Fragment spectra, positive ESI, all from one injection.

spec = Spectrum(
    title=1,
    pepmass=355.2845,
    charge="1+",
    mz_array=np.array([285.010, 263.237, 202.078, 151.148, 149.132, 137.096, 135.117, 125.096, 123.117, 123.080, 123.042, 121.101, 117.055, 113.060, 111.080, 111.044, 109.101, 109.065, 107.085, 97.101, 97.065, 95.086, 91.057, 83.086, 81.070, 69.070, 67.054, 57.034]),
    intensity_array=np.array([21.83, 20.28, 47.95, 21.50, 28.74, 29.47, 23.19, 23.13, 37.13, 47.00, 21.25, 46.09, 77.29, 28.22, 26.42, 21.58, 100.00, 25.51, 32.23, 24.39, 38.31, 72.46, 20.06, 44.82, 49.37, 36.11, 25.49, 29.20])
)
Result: Ion C21H39O4+, likely [M+H]+ of C21H38O4; structure open. Elutes at 9.6 min.
Peaks: 263.237 C18H31O+ loss of C3H8O3; 151.148 C11H19+; 149.132 C11H17+; 135.117 C10H15+; 117.055 C5H9O3+; 113.060 C6H9O2+; 111.080 C7H11O+; 111.044 C6H7O2+; 109.101 C8H13+; 109.065 C7H9O+; 107.085 C8H11+; 97.101 C7H13+; 97.065 C6H9O+; 95.086 C7H11+; 83.086 C6H11+; 81.070 C6H9+; 69.070 C5H9+; 67.054 C5H7+; 57.034 C3H5O+

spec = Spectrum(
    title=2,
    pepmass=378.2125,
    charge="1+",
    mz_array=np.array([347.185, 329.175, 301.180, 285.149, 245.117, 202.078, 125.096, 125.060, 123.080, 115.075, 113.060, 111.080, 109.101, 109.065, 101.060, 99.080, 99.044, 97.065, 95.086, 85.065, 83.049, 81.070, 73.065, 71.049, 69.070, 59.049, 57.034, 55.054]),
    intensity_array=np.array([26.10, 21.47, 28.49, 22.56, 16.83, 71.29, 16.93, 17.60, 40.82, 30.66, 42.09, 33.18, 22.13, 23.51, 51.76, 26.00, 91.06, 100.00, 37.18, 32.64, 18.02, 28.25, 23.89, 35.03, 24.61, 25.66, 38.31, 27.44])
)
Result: Ion C17H32NO8+, likely [M+NH4]+ of C17H28O8; structure open. Elutes at 9.3 min.
Chance of each structure for C17H28O8 [M+NH4]+: 12% C(OCC(COCC1CO1)(COCC1CO1)COCC1CO1)C1CO1; 88% other
Peaks: 245.117 C15H17O3+ loss of C2H15NO5; 125.060 C7H9O2+; 115.075 C6H11O2+; 113.060 C6H9O2+; 111.080 C7H11O+; 109.101 C8H13+; 109.065 C7H9O+; 101.060 C5H9O2+; 99.080 C6H11O+; 99.044 C5H7O2+; 97.065 C6H9O+; 95.086 C7H11+; 85.065 C5H9O+; 83.049 C5H7O+; 81.070 C6H9+; 73.065 C4H9O+; 71.049 C4H7O+; 69.070 C5H9+; 59.049 C3H7O+; 57.034 C3H5O+; 55.054 C4H7+

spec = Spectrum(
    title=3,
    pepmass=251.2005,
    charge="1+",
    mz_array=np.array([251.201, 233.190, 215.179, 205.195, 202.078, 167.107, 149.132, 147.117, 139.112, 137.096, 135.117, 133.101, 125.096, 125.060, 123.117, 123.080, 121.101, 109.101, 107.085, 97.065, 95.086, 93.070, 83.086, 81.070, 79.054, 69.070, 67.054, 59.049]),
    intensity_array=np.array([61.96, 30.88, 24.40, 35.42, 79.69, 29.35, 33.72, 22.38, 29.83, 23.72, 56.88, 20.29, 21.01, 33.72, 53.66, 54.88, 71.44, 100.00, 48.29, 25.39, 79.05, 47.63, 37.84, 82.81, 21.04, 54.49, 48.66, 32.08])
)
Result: Ion C16H27O2+, likely [M+H]+ of C16H26O2; structure open. Elutes at 9.7 min.
Chance of each structure for C16H26O2 [M+H]+: 5% Sclareolide, CC1(C)CCCC2(C)C1CCC1(C)OC(=O)CC12; 95% other
Peaks: 251.201 precursor; 233.190 C16H25O+ loss of H2O; 215.179 C16H23+ loss of 2 H2O; 205.195 C15H25+ loss of CH2O2; 167.107 C10H15O2+ loss of C6H12; 149.132 C11H17+ loss of C5H10O2; 147.117 C11H15+ loss of C5H12O2; 139.112 C9H15O+ loss of C7H12O; 135.117 C10H15+ loss of C6H12O2; 133.101 C10H13+ loss of C6H14O2; 125.060 C7H9O2+ loss of C9H18; 109.101 C8H13+ loss of C8H14O2; 107.085 C8H11+ loss of C8H16O2; 97.065 C6H9O+ loss of C10H18O; 95.086 C7H11+ loss of C9H16O2; 93.070 C7H9+ loss of C9H18O2; 83.086 C6H11+ loss of C10H16O2; 81.070 C6H9+ loss of C10H18O2; 79.054 C6H7+ loss of C10H20O2; 69.070 C5H9+ loss of C11H18O2; 67.054 C5H7+ loss of C11H20O2; 59.049 C3H7O+ loss of C13H20O

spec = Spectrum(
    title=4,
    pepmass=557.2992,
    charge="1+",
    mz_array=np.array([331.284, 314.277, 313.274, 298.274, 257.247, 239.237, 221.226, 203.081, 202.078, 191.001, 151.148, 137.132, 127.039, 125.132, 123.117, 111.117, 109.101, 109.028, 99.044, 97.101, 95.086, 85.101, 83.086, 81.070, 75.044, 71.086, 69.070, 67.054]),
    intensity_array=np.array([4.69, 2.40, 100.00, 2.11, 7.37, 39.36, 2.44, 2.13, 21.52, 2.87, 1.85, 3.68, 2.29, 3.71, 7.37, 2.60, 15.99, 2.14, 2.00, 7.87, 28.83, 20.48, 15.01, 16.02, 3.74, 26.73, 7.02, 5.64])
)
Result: Likely the lipid SQMG 16:0 (C25H48O11S, [M+H]+). Elutes at 9.9 min.
Peaks: 331.284 C19H39O4+; 313.274 C19H37O3+; 257.247 C16H33O2+; 239.237 C16H31O+; 109.101 C8H13+; 97.101 C7H13+; 95.086 C7H11+; 85.101 C6H13+; 83.086 C6H11+; 81.070 C6H9+; 71.086 C5H11+; 69.070 C5H9+; 67.054 C5H7+

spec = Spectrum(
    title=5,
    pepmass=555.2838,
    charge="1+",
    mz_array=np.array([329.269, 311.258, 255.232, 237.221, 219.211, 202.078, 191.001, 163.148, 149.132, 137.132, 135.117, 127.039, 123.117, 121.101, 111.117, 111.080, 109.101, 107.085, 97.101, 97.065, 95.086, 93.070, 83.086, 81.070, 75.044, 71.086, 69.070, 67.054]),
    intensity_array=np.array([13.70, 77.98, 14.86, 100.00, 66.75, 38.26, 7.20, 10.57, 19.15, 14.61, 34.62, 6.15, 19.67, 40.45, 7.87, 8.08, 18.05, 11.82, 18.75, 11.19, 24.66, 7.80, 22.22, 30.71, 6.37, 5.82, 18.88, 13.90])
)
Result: Ion C25H47O11S+, likely [M+H]+ of C25H46O11S; structure open. Class: Glycerolipids. Elutes at 9.3 min.
Peaks: 329.269 C19H37O4+; 311.258 C19H35O3+; 255.232 C16H31O2+; 237.221 C16H29O+; 219.211 C16H27+; 191.001 C6H7O5S+; 163.148 C12H19+; 149.132 C11H17+; 137.132 C10H17+; 135.117 C10H15+; 127.039 C6H7O3+; 111.117 C8H15+; 111.080 C7H11O+; 109.101 C8H13+; 107.085 C8H11+; 97.101 C7H13+; 97.065 C6H9O+; 95.086 C7H11+; 93.070 C7H9+; 83.086 C6H11+; 81.070 C6H9+; 75.044 C3H7O2+; 71.086 C5H11+; 69.070 C5H9+; 67.054 C5H7+

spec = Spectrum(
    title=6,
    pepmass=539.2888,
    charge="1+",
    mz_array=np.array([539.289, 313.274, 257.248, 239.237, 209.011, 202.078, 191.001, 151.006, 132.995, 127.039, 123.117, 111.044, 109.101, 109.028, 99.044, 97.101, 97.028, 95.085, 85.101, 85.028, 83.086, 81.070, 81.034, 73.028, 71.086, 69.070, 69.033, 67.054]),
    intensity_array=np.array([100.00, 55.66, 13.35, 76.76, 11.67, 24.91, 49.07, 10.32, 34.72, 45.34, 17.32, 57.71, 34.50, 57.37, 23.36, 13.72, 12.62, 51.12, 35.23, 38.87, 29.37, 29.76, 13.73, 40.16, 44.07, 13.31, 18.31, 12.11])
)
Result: Fragments with one fitting formula: 127.039 C6H7O3+, 111.044 C6H7O2+, 109.101 C8H13+, 109.028 C6H5O2+, 99.044 C5H7O2+, 97.101 C7H13+, 97.028 C5H5O2+, 95.085 C7H11+, 85.101 C6H13+, 85.028 C4H5O2+, 83.086 C6H11+, 81.070 C6H9+, 81.034 C5H5O+, 73.028 C3H5O2+, 71.086 C5H11+, 69.070 C5H9+, 69.033 C4H5O+, 67.054 C5H7+. Tentative formulas, best first: C25H47O10S+ (100% of fragment height). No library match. Elutes at 9.8 min.

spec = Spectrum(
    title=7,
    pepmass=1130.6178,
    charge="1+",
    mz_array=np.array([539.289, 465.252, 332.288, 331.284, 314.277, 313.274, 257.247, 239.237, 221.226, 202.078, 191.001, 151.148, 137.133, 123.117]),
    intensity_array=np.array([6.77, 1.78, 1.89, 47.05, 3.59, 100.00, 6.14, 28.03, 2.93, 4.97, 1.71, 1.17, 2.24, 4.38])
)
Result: A weak lead: SQMG 16:0, C25H48O11S, [2M+NH4]+. This ion alone may not settle the call. Elutes at 9.8 min.
Peaks: 331.284 C19H39O4+; 313.274 C19H37O3+; 257.247 C16H33O2+; 239.237 C16H31O+

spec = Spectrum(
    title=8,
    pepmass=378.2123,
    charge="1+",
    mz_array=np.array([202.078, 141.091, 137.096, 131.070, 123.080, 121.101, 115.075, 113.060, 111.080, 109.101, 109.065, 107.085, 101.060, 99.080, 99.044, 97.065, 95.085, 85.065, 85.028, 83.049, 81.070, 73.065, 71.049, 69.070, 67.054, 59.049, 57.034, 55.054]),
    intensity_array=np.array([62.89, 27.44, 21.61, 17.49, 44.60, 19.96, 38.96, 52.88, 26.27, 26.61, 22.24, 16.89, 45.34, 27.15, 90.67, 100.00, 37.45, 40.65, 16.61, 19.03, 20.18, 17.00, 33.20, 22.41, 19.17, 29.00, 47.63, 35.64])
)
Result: Ion C17H32NO8+, likely [M+NH4]+ of C17H28O8; structure open. Elutes at 9.5 min.
Chance of each structure for C17H28O8 [M+NH4]+: 13% C(OCC(COCC1CO1)(COCC1CO1)COCC1CO1)C1CO1; 87% other
Peaks: 141.091 C8H13O2+; 131.070 C6H11O3+; 115.075 C6H11O2+; 113.060 C6H9O2+; 111.080 C7H11O+; 109.101 C8H13+; 109.065 C7H9O+; 107.085 C8H11+; 101.060 C5H9O2+; 99.080 C6H11O+; 99.044 C5H7O2+; 97.065 C6H9O+; 95.085 C7H11+; 85.065 C5H9O+; 85.028 C4H5O2+; 83.049 C5H7O+; 81.070 C6H9+; 73.065 C4H9O+; 71.049 C4H7O+; 69.070 C5H9+; 67.054 C5H7+; 59.049 C3H7O+; 57.034 C3H5O+; 55.054 C4H7+

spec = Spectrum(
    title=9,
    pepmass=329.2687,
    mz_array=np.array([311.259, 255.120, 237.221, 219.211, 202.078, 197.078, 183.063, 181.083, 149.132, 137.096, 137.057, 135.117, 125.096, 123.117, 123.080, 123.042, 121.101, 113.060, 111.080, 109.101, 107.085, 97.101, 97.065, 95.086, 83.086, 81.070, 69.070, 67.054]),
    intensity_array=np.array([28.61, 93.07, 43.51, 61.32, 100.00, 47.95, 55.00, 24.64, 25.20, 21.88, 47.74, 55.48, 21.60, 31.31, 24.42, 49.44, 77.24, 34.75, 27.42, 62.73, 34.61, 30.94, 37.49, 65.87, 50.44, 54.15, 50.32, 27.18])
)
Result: The ion is C19H37O4+. Class: Glycerolipids. Elutes at 9.6 min.
Peaks: 311.259 C19H35O3+ loss of H2O; 237.221 C16H29O+ loss of C3H8O3; 219.211 C16H27+ loss of C3H10O4; 149.132 C11H17+ loss of C8H20O4; 135.117 C10H15+ loss of C9H22O4; 113.060 C6H9O2+; 111.080 C7H11O+; 109.101 C8H13+; 107.085 C8H11+; 97.101 C7H13+; 97.065 C6H9O+; 95.086 C7H11+; 83.086 C6H11+; 81.070 C6H9+; 69.070 C5H9+; 67.054 C5H7+

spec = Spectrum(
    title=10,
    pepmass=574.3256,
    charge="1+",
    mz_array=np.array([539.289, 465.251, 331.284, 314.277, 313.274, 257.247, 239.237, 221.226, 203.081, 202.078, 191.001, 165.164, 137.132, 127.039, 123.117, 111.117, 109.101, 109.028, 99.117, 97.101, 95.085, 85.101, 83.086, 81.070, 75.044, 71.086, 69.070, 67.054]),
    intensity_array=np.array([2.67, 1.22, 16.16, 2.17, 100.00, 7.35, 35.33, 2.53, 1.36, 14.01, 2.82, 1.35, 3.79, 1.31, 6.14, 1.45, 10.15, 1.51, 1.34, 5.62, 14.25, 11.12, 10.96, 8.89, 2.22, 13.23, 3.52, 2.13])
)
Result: A weak lead: SQMG 16:0, C25H48O11S, [M+NH4]+. Elutes at 9.9 min.
Peaks: 331.284 C19H39O4+; 313.274 C19H37O3+; 257.247 C16H33O2+; 239.237 C16H31O+; 109.101 C8H13+; 97.101 C7H13+; 95.085 C7H11+; 85.101 C6H13+; 83.086 C6H11+; 81.070 C6H9+; 71.086 C5H11+

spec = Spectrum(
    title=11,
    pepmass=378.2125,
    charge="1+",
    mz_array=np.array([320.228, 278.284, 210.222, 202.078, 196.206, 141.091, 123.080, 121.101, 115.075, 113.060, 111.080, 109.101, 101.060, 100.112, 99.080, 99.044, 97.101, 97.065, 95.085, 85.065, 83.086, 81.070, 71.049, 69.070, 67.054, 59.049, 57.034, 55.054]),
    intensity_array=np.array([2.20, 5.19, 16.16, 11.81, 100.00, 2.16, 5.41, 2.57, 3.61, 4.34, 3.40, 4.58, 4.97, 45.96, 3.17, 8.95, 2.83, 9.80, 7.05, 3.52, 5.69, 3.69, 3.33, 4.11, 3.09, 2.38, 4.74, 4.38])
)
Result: The ion is C17H32NO8+. This scan alone may not settle the call. Elutes at 9.7 min.
Peaks: 210.222 C14H28N+ loss of C3H4O8; 196.206 C13H26N+ loss of C4H6O8; 113.060 C6H9O2+; 109.101 C8H13+; 101.060 C5H9O2+; 99.044 C5H7O2+; 97.065 C6H9O+; 95.085 C7H11+; 83.086 C6H11+; 69.070 C5H9+; 57.034 C3H5O+; 55.054 C4H7+

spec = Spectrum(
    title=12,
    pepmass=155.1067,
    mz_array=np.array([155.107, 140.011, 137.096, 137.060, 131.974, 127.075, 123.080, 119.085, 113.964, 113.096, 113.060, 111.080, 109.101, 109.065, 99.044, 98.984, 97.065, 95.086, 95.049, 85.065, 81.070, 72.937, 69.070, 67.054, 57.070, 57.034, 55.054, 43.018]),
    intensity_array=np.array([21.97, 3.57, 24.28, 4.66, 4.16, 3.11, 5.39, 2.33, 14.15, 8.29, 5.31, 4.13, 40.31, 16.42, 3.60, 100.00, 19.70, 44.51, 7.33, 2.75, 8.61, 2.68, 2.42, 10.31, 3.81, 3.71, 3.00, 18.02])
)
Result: Ion C9H15O2+, likely [M+H]+ of C9H14O2; structure open. Elutes at 9.8 min.
Peaks: 155.107 precursor; 113.096 C7H13O+ loss of C2H2O; 113.060 C6H9O2+ loss of C3H6; 111.080 C7H11O+ loss of C2H4O; 109.101 C8H13+ loss of CH2O2; 109.065 C7H9O+ loss of C2H6O; 97.065 C6H9O+ loss of C3H6O; 95.086 C7H11+ loss of C2H4O2; 95.049 C6H7O+ loss of C3H8O; 81.070 C6H9+ loss of C3H6O2; 67.054 C5H7+ loss of C4H8O2; 43.018 C2H3O+ loss of C7H12O

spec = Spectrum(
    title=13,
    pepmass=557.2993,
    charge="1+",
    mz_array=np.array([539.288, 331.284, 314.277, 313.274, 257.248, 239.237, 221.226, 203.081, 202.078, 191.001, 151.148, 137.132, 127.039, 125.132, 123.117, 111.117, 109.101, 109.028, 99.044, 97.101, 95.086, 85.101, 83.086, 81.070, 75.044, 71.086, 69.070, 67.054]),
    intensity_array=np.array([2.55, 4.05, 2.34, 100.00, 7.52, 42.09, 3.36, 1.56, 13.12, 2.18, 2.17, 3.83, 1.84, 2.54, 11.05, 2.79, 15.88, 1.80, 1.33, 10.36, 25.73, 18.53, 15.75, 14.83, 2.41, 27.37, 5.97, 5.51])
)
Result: Likely the lipid SQMG 16:0 (C25H48O11S, [M+H]+). Elutes at 9.8 min.
Peaks: 331.284 C19H39O4+; 313.274 C19H37O3+; 257.248 C16H33O2+; 239.237 C16H31O+; 109.101 C8H13+; 97.101 C7H13+; 95.086 C7H11+; 85.101 C6H13+; 83.086 C6H11+; 81.070 C6H9+; 71.086 C5H11+; 69.070 C5H9+; 67.054 C5H7+

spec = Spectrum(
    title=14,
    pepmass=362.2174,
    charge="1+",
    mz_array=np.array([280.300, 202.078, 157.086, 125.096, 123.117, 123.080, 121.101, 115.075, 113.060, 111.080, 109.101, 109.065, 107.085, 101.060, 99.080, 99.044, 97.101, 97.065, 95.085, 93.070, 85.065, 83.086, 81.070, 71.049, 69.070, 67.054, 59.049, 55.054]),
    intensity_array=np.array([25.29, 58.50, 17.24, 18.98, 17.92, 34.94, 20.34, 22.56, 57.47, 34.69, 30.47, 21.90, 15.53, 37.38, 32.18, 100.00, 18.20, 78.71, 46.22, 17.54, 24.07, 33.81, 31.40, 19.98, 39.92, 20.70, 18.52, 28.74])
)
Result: Ion C17H32NO7+, likely [M+NH4]+ of C17H28O7; structure open. This scan alone may not settle the call. Elutes at 9.4 min.
Peaks: 157.086 C8H13O3+; 115.075 C6H11O2+; 113.060 C6H9O2+; 111.080 C7H11O+; 109.101 C8H13+; 109.065 C7H9O+; 107.085 C8H11+; 101.060 C5H9O2+; 99.080 C6H11O+; 99.044 C5H7O2+; 97.101 C7H13+; 97.065 C6H9O+; 95.085 C7H11+; 93.070 C7H9+; 85.065 C5H9O+; 83.086 C6H11+; 81.070 C6H9+; 71.049 C4H7O+; 69.070 C5H9+; 67.054 C5H7+; 59.049 C3H7O+; 55.054 C4H7+

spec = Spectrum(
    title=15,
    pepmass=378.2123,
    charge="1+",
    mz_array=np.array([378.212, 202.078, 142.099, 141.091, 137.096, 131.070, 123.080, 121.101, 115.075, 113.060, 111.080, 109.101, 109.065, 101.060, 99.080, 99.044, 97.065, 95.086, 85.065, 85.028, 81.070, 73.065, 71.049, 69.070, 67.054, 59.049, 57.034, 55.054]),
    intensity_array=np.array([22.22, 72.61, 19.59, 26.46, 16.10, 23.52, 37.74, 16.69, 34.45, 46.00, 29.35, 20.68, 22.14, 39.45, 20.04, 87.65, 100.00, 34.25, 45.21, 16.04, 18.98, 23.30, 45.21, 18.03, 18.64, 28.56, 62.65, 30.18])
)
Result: Ion C17H32NO8+, likely [M+NH4]+ of C17H28O8; structure open. Elutes at 9.4 min.
Chance of each structure for C17H28O8 [M+NH4]+: 12% C(OCC(COCC1CO1)(COCC1CO1)COCC1CO1)C1CO1; 88% other
Peaks: 378.212 precursor; 141.091 C8H13O2+; 131.070 C6H11O3+; 115.075 C6H11O2+; 113.060 C6H9O2+; 111.080 C7H11O+; 109.101 C8H13+; 109.065 C7H9O+; 101.060 C5H9O2+; 99.080 C6H11O+; 99.044 C5H7O2+; 97.065 C6H9O+; 95.086 C7H11+; 85.065 C5H9O+; 85.028 C4H5O2+; 81.070 C6H9+; 73.065 C4H9O+; 71.049 C4H7O+; 69.070 C5H9+; 67.054 C5H7+; 59.049 C3H7O+; 57.034 C3H5O+; 55.054 C4H7+

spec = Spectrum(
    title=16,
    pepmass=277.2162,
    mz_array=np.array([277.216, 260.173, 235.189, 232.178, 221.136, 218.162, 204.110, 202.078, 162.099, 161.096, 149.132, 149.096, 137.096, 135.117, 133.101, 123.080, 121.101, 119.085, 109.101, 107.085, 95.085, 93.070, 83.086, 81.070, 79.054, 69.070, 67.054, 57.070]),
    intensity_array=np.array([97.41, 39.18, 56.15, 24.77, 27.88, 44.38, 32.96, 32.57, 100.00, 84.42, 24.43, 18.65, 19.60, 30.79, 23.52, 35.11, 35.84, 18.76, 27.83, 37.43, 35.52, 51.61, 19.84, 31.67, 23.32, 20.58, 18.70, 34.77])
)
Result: The ion is C18H29O2+. Elutes at 9.3 min.
Peaks: 277.216 precursor; 161.096 C11H13O+ loss of C7H16O; 149.132 C11H17+ loss of C7H12O2; 149.096 C10H13O+ loss of C8H16O; 135.117 C10H15+ loss of C8H14O2; 133.101 C10H13+ loss of C8H16O2; 119.085 C9H11+ loss of C9H18O2; 109.101 C8H13+ loss of C10H16O2; 107.085 C8H11+ loss of C10H18O2; 95.085 C7H11+ loss of C11H18O2; 93.070 C7H9+ loss of C11H20O2; 83.086 C6H11+ loss of C12H18O2; 81.070 C6H9+ loss of C12H20O2; 79.054 C6H7+ loss of C12H22O2; 69.070 C5H9+; 67.054 C5H7+; 57.070 C4H9+

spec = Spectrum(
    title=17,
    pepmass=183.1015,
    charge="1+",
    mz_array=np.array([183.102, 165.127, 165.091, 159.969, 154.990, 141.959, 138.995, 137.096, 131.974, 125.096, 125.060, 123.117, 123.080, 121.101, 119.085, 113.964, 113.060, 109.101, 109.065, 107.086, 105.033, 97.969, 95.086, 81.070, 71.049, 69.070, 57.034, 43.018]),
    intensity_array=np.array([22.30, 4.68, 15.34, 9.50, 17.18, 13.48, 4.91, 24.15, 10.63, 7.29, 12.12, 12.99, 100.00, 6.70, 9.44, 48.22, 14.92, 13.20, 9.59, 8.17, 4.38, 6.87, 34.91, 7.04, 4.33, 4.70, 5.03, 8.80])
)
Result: Ion C10H15O3+, likely [M+H]+ of C10H14O3; structure open. Elutes at 9.5 min.
Peaks: 183.102 precursor; 165.091 C10H13O2+ loss of H2O; 125.060 C7H9O2+ loss of C3H6O; 119.085 C9H11+ loss of CH2O2 + H2O; 113.060 C6H9O2+ loss of C4H6O; 109.101 C8H13+ loss of C2H2O3; 109.065 C7H9O+ loss of C3H6O2; 107.086 C8H11+ loss of C2H4O3; 105.033 C7H5O+ loss of C3H10O2; 95.086 C7H11+ loss of C3H4O3; 81.070 C6H9+ loss of C4H6O3; 71.049 C4H7O+ loss of C6H8O2; 69.070 C5H9+ loss of C5H6O3; 57.034 C3H5O+ loss of C7H10O2; 43.018 C2H3O+ loss of C8H12O2

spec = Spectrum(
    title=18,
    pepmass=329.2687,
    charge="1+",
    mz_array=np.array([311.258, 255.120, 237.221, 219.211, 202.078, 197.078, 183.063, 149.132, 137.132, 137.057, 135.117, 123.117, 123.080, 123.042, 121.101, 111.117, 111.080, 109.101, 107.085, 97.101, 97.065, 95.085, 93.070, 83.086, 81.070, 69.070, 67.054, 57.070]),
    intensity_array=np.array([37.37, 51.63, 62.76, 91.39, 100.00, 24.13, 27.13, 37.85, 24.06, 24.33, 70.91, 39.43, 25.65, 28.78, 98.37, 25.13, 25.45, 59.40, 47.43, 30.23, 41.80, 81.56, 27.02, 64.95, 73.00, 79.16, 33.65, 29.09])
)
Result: The ion is C19H37O4+. Class: Glycerolipids. Elutes at 9.3 min.
Peaks: 311.258 C19H35O3+ loss of H2O; 237.221 C16H29O+ loss of C3H8O3; 219.211 C16H27+ loss of C3H10O4; 149.132 C11H17+ loss of C8H20O4; 137.132 C10H17+ loss of C9H20O4; 135.117 C10H15+ loss of C9H22O4; 111.117 C8H15+; 111.080 C7H11O+; 109.101 C8H13+; 107.085 C8H11+; 97.101 C7H13+; 97.065 C6H9O+; 95.085 C7H11+; 93.070 C7H9+; 83.086 C6H11+; 81.070 C6H9+; 69.070 C5H9+; 67.054 C5H7+; 57.070 C4H9+

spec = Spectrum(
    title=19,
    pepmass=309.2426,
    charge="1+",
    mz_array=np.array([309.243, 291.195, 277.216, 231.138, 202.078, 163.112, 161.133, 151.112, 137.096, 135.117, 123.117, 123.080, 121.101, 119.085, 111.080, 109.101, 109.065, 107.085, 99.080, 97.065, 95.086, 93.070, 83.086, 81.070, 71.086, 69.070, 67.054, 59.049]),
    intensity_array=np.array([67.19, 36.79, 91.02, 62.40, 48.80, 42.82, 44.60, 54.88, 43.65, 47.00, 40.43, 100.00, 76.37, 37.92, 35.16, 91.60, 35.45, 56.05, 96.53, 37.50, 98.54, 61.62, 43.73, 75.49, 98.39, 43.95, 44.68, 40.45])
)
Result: A weak lead: FA 18:3;O methyl ester, C19H32O3, [M+H]+. Elutes at 9.3 min.
Peaks: 309.243 precursor; 277.216 C18H29O2+ loss of CH4O; 163.112 C11H15O+ loss of C8H18O2; 161.133 C12H17+ loss of C7H16O3; 151.112 C10H15O+ loss of C9H18O2; 135.117 C10H15+ loss of C9H18O3; 119.085 C9H11+ loss of C10H22O3; 111.080 C7H11O+ loss of C12H22O2; 109.101 C8H13+; 109.065 C7H9O+; 107.085 C8H11+; 99.080 C6H11O+; 97.065 C6H9O+; 95.086 C7H11+; 93.070 C7H9+; 83.086 C6H11+; 81.070 C6H9+; 71.086 C5H11+; 69.070 C5H9+; 67.054 C5H7+; 59.049 C3H7O+

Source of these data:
Source given for the study: environmental samples
Study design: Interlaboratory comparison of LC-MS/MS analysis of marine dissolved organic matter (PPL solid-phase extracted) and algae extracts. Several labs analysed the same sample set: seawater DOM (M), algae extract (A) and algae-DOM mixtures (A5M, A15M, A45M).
Material: algae extract
Extract: PPL solid-phase extraction
Method: laboratory 19
Data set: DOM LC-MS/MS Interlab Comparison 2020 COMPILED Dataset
